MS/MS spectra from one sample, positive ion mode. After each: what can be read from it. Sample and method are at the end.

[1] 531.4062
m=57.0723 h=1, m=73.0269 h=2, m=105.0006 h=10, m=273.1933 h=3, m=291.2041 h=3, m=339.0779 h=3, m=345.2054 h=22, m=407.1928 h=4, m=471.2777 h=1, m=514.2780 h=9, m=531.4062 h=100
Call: Ion formula probably C30H59O5S+. RT = 363 s

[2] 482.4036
m=88.1155 h=4, m=89.0575 h=6, m=133.0874 h=7, m=177.1083 h=16, m=195.1216 h=8 = C8H19O5+, m=225.0347 h=6, m=282.0561 h=6, m=283.1757 h=100 = C12H27O7+, m=293.0260 h=6, m=301.0735 h=5, m=336.9471 h=5, m=351.9669 h=7, m=377.9711 h=6, m=441.2986 h=18, m=465.1288 h=20, m=465.3820 h=60 = C25H53O7+, m=482.4034 h=75 = C25H56NO7+ precursor
Call: Ion formula probably C25H56NO7+. This spectrum alone may not be enough to confirm it. (p = 0.74). RT = 427 s.
Chance of each structure for C25H52O7 [M+NH4]+: CCCCCCCCCCCCCOCCOCCOCCOCCOCCOCCO 16%; CCCCCCCCCCCC(C)OCCOCCOCCOCCOCCOCCO (in silico) 6%; something else 78%

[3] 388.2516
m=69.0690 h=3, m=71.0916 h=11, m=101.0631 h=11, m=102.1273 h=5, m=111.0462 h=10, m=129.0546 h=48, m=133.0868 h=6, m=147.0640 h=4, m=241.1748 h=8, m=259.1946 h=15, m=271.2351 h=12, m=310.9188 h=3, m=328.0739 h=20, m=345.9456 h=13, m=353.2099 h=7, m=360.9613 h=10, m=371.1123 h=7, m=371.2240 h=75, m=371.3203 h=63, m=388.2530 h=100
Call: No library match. Formula: undetermined. Precursor loses NH3 to 371.2240. Small ions: 102.1273 C6H16N+. RT = 434 s

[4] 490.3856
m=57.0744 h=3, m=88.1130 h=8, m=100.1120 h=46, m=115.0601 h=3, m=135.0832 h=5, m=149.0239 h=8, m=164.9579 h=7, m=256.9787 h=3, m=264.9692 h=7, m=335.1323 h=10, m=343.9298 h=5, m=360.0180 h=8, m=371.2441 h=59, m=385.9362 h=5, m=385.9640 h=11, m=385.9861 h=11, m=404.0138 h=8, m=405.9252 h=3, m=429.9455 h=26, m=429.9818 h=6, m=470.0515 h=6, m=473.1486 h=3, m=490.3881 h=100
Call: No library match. Formula: undetermined. Small ions: 100.1120 C6H14N+, 88.1130 C5H14N+. RT = 599 s

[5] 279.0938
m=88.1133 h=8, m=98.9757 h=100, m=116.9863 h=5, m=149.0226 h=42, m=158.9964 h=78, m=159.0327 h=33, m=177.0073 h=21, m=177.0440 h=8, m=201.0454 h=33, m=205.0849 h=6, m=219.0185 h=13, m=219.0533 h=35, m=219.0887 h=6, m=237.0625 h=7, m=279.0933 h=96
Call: The ion is C18H16OP+. Much of the strong signal is not assigned to this ion. RT = 419 s

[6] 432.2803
m=89.0601 h=9 = C4H9O2+, m=133.0855 h=11 = C6H13O3+, m=415.2542 h=66 = C18H39O10+, m=432.2824 h=100 = C18H42NO10+ precursor
Call: Likely Nonaethylene glycol, OCCOCCOCCOCCOCCOCCOCCOCCOCCO or a close isomer (C18H38O10, [M+NH4]+). Class: Organooxygen compounds. (p = 0.87). RT = 432 s.
Chance of each structure for C18H38O10 [M+NH4]+: Nonaethylene glycol, OCCOCCOCCOCCOCCOCCOCCOCCOCCO 43%; something else 57%

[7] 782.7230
m=88.1125 h=25 = C5H14N+, m=477.3338 h=3, m=747.6231 h=13, m=782.7207 h=100 = C48H96NO6+ precursor
Call: Ion formula probably C48H96NO6+. (p = 0.78). RT = 571 s

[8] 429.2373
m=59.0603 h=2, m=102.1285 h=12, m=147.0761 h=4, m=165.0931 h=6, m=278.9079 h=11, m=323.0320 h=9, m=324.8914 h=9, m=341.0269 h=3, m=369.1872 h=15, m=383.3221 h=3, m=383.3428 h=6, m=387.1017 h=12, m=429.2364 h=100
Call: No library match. Formula: undetermined. Small ions: 102.1285 C6H16N+, 59.0603 C2H7N2+. RT = 369 s

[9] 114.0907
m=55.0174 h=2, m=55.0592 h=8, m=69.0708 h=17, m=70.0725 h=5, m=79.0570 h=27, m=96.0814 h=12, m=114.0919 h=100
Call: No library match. Formula: undetermined. Precursor loses H2O to 96.0814, CH3NO to 69.0708. Small ions: 96.0814 C6H10N+, 69.0708 C5H9+, 55.0174 C3H3O+. RT = 477 s

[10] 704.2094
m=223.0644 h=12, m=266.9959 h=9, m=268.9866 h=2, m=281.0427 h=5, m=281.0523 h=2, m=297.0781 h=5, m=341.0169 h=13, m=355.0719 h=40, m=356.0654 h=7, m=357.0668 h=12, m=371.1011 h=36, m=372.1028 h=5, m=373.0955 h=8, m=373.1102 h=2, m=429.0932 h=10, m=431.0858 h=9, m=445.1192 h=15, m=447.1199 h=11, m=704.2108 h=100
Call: Reads as siloxane background ion. (p = 0.95). RT = 366 s

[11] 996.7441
m=291.2292 h=8, m=655.4927 h=9 = C41H67O6+, m=671.4869 h=26 = C41H67O7+, m=961.7070 h=45 = C60H97O9+, m=979.7190 h=100 = C60H99O10+, m=996.7462 h=69 = C60H102NO10+ precursor
Call: Ion formula probably C60H102NO10+. (p = 0.60). RT = 505 s

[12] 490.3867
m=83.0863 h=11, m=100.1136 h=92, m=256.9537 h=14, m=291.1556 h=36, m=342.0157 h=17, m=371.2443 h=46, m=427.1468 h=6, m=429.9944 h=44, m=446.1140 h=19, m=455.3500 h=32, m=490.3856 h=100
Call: Ion formula probably C30H52NO4+. Much of the strong signal is not assigned to this ion. RT = 429 s

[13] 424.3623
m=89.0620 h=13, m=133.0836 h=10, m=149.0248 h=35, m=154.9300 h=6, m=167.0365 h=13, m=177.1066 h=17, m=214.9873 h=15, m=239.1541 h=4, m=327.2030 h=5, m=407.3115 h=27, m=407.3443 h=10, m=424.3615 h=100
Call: Ion formula probably C22H50NO6+. RT = 354 s

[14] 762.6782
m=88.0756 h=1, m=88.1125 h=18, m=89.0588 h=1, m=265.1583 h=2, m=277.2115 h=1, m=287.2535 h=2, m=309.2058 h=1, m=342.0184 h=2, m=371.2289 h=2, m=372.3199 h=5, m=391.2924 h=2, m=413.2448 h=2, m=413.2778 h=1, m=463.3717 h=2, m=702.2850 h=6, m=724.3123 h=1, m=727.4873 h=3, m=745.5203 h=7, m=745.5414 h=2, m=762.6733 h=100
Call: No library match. Formula: undetermined. Small ions: 89.0588 C4H9O2+, 88.1125 C5H14N+, 88.0756 C4H10NO+. RT = 591 s

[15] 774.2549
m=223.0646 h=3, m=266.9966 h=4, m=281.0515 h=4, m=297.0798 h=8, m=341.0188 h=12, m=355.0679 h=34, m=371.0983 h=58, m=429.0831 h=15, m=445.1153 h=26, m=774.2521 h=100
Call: Reads as siloxane background ion. (p = 0.95). RT = 451 s

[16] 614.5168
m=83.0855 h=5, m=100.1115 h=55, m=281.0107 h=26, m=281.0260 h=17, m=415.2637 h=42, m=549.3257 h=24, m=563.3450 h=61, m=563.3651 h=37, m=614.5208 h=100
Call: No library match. Formula: undetermined. Small ions: 100.1115 C6H14N+, 83.0855 C6H11+. RT = 444 s

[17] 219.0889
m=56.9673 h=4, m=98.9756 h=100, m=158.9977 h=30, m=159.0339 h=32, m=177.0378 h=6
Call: Reads as metal adduct ion. (p = 0.71). RT = 478 s

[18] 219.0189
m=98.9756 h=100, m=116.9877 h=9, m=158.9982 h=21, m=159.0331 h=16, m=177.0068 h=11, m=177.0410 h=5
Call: Reads as metal adduct ion. (p = 0.66). RT = 455 s

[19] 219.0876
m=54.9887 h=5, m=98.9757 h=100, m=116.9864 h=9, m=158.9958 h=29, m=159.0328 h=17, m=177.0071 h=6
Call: Reads as metal adduct ion. (p = 0.71). RT = 548 s

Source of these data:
Species: Homo sapiens
Material: lipid standards
Run type: standard
Study: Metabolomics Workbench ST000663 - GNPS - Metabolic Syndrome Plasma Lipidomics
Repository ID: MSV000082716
